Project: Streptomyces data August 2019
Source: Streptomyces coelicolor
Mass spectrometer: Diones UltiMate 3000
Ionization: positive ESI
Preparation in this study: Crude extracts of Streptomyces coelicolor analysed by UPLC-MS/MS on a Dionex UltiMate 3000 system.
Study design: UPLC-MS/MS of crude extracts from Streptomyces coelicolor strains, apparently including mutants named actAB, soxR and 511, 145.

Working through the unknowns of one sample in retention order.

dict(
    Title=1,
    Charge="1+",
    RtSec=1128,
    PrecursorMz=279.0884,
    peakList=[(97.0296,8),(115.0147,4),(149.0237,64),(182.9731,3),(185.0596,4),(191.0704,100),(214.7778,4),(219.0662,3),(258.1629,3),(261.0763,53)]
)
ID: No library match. No confident formula.

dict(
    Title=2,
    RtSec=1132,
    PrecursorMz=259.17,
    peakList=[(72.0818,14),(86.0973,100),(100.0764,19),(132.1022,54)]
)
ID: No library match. No confident formula. By mass alone: 86.0973 C5H12N+, 72.0818 C4H10N+. Often a marker: 86.0973 (leucine or isoleucine immonium); isomers are possible.

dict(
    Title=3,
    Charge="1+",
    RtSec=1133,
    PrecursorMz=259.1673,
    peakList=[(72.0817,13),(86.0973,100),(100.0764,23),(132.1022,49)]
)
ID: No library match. No confident formula. By mass alone: 86.0973 C5H12N+, 72.0817 C4H10N+. Often a marker: 86.0973 (leucine or isoleucine immonium); isomers are possible.
